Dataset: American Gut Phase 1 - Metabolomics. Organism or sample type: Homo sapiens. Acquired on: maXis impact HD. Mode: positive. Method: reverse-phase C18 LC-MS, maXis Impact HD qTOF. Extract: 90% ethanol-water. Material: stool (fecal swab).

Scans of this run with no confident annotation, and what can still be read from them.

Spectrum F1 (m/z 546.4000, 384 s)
MAJOR (above 25% of base peak): m/z 89.060,133.086,231.212 [C17H27+],247.207 [C17H27O+],291.232 [C19H31O2+],529.372 [C29H53O8+ (loss of NH3)],546.399 [C29H56NO8+ precursor]
MODERATE (5-25%): m/z 119.087,121.067,121.100 [C9H13+],147.079 [C10H11O+],147.116 [C11H15+],149.133 [C11H17+],161.131,165.091 [C10H13O2+],175.148 [C13H19+],177.113,209.120,248.205,279.161,315.176,351.257,403.233 [C20H35O8+ (loss of C9H21N)],411.266,471.301,530.381,531.393,544.417
Tentative composition C29H56NO8+. Confidence 0.89.

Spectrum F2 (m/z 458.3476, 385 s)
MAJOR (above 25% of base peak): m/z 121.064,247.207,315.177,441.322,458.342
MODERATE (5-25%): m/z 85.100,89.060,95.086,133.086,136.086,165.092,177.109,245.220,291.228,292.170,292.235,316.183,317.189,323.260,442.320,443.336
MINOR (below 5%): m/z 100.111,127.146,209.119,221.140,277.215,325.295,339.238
Tentative composition C25H48NO6+. A better scan would help confirm this.

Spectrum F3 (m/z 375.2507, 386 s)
MAJOR (above 25% of base peak): m/z 375.251 [C21H36NaO4+ precursor]
MODERATE (5-25%): m/z 109.100,179.179 [C13H23+ (loss of C8H13NaO4)],239.198 [C13H28NaO2+ (loss of C8H8O2)],299.223 [C17H31O4+ (loss of C4H5Na)]
MINOR (below 5%): m/z 82.070,83.078,87.046,95.088,113.096 [C7H13O+],123.118,137.133 [C10H17+],157.062 [C9H10NaO+],180.184,197.188,215.058,219.217,227.201 [C14H27O2+ (loss of C7H9NaO2)],236.293,241.155 [C15H22NaO+ (loss of C6H14O3)],248.102 [C12H17NaO4+•],249.112,254.209,261.139,291.229 [C17H32NaO2+ (loss of C4H4O2)],297.239,347.846,355.193
Tentative composition C21H36NaO4+. Confidence 0.56.

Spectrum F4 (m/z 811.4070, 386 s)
MAJOR (above 25% of base peak): m/z 809.427,811.409 [C39H64NaO16+ precursor]
MODERATE (5-25%): m/z 173.132 [C13H17+],452.282,511.298,571.326 [C31H48NaO8+],631.342 [C33H52NaO10+ (loss of C6H12O6)],689.388,691.367,749.399,751.390,752.398
MINOR (below 5%): m/z 87.045 [C4H7O2+],89.059 [C4H9O2+],157.092,159.117 [C12H15+],171.112,309.257 [C23H33+],451.274,512.307,569.353 [C27H53O12+],572.333 [C31H49NaO8+•],629.375 [C29H57O14+ (loss of C10H7NaO2)],692.371,750.407,807.441,807.518,808.457
Tentative composition C39H64NaO16+. Confidence 0.58.

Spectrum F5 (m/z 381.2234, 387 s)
MAJOR (above 25% of base peak): m/z 381.226 [C19H34NaO6+ precursor]
MODERATE (5-25%): m/z 83.011 [C2H4NaO2+],95.086 [C7H11+],123.116 [C9H15+],151.987,179.179 [C13H23+],321.207 [C19H29O4+ (loss of H5NaO2)],379.244
MINOR (below 5%): m/z 80.948,81.070 [C6H9+],107.087,109.102 [C8H13+],124.119,127.109,137.132 [C10H17+],149.134,151.003,155.113,199.168 [C12H23O2+ (loss of C7H11NaO4)],205.191,255.235,285.235,288.230,315.982,322.062
Tentative composition C19H34NaO6+. A better scan would help confirm this. Confidence 0.73.

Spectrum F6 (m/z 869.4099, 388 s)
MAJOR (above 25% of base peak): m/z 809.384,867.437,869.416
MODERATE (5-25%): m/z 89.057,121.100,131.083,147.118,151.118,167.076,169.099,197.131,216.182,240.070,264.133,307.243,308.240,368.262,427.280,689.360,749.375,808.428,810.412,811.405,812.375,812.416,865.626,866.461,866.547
Losses from the precursor: C2H4O2 to 809.384. Small ions: 121.100 C9H13+.

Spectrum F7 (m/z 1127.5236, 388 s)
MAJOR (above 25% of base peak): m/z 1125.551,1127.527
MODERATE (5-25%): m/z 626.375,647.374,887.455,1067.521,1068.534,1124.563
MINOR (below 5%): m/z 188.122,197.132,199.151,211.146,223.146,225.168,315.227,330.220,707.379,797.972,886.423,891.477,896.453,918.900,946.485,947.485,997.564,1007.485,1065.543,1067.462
Tentative composition C53H84NaO24+. A better scan would help confirm this.

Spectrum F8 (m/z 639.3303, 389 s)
MAJOR (above 25% of base peak): m/z 639.334 [C31H52NaO12+ precursor]
MODERATE (5-25%): m/z 257.227 [C19H29+],399.253,459.272 [C25H40NaO6+ (loss of C6H12O6)],519.295 [C29H43O8+ (loss of C2H9NaO4)],520.292,579.316,580.320,637.356
MINOR (below 5%): m/z 79.053 [C6H7+],95.085 [C7H11+],105.068,107.084,121.101 [C9H13+],135.119,187.146,189.166,201.159,215.176,227.200 [C14H27O2+],258.231,291.231 [C19H31O2+],460.266,517.314,518.312,577.334 [C30H50NaO9+ (loss of CH2O3)],579.241,581.308
Tentative composition C31H52NaO12+. A better scan would help confirm this. Confidence 0.78.

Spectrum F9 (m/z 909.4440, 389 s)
MAJOR (above 25% of base peak): m/z 909.444 [C44H70NaO18+ precursor]
MODERATE (5-25%): m/z 169.098,200.192,227.206,549.321 [C25H50NaO11+],609.324,610.347 [C34H51NaO8+•],669.354 [C27H57O18+],729.385,789.402,849.423 [C42H66NaO16+ (loss of C2H4O2)],906.515,906.599,907.560
MINOR (below 5%): m/z 131.088,173.134,177.106,219.010 [C5H8NaO8+],241.223,327.207,464.840,670.368 [C36H55NaO10+•],727.404,730.377,731.377,786.334,790.401 [C38H62O17+•],850.433
Tentative composition C44H70NaO18+. Confidence 0.57.

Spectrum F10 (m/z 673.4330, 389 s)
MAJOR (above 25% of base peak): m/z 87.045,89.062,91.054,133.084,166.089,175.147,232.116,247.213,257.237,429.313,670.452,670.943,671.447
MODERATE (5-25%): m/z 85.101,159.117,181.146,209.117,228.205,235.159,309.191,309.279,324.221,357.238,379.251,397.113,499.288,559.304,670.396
Small ions: 159.117 C12H15+, 91.054 C7H7+, 85.101 C6H13+. Commonly read as 91.054 (benzyl or tropylium), though other structures fit.

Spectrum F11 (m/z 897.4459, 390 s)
MAJOR (above 25% of base peak): m/z 897.446 [C43H70NaO18+ precursor]
MODERATE (5-25%): m/z 597.344,657.364,717.385,777.407 [C41H61O14+ (loss of C2H9NaO4)],837.426,838.423,895.465
MINOR (below 5%): m/z 131.089,169.102 [C13H13+],209.130,477.298,537.314,595.354,598.344 [C33H51NaO8+•],655.381 [C36H56NaO9+],658.358 [C33H54O13+•],715.407,718.390 [C37H59NaO12+•],775.436,778.408,835.463,839.441,893.460,893.582,894.442,894.589,895.612
Tentative composition C43H70NaO18+. A better scan would help confirm this. Confidence 0.79.

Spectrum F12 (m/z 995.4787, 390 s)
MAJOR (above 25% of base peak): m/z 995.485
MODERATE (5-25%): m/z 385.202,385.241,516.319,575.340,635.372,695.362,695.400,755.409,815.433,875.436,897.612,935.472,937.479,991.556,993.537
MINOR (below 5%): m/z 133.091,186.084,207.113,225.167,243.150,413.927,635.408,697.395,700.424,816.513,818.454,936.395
Tentative composition C48H76NaO20+. A better scan would help confirm this.

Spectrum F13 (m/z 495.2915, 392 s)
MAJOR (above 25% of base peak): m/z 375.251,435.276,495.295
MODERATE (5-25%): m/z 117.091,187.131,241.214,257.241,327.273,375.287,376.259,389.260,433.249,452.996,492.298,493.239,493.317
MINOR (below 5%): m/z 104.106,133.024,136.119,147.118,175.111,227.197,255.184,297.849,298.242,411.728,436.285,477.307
Tentative composition C25H44NaO8+. A better scan would help confirm this.

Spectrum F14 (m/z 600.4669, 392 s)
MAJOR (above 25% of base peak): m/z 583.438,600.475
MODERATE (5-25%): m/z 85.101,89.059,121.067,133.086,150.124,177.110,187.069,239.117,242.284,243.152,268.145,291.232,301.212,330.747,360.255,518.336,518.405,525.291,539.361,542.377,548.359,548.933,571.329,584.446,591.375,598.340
Losses from the precursor: NH3 to 583.438. Small ions: 133.086 C6H13O3+, 89.059 C4H9O2+, 85.101 C6H13+. Commonly read as 133.086 (polyethylene glycol unit), 89.059 (polyethylene glycol unit), though other structures fit.

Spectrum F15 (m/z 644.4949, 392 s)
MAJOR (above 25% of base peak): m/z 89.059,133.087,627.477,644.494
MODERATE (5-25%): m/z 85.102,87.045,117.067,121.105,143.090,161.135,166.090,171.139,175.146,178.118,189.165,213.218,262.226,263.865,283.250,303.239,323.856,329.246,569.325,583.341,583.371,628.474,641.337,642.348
Tentative composition C32H70NO11+.

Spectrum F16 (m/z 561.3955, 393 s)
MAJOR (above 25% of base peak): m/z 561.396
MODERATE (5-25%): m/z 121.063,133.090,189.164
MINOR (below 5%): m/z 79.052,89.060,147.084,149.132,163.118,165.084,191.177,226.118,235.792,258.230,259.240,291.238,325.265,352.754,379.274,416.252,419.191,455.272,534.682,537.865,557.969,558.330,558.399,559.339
Tentative composition C28H58NaO9+.

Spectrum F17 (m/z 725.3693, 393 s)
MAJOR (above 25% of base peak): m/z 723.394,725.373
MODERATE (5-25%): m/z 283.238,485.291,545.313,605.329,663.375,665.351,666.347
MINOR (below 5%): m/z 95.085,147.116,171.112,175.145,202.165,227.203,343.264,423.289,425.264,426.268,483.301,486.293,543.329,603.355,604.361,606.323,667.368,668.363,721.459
Tentative composition C35H58NaO14+. A better scan would help confirm this.

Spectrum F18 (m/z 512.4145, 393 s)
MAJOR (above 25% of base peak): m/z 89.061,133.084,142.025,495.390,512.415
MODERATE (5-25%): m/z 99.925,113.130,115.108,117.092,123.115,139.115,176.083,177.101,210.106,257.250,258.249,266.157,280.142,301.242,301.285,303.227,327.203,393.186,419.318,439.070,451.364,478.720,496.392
Tentative composition C26H58NO8+. A better scan would help confirm this.

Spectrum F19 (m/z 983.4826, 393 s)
MAJOR (above 25% of base peak): m/z 981.492,983.486 [C47H76NaO20+ precursor]
MODERATE (5-25%): m/z 197.132 [C15H17+],621.376 [C36H54NaO7+],623.355 [C35H52NaO8+],683.361,683.383,684.374 [C35H56O13+•],743.392,744.393,744.425,803.424,804.433,804.454,863.448,864.442 [C43H69NaO16+•],921.490,922.476,923.460 [C45H72NaO18+ (loss of C2H4O2)],924.456,981.628
MINOR (below 5%): m/z 141.072,160.118,169.107,187.144,247.206 [C17H27O+],563.334 [C33H48NaO6+],979.575
Composition C47H76NaO20+; not identified further. A better scan would help confirm this. Confidence 0.91.
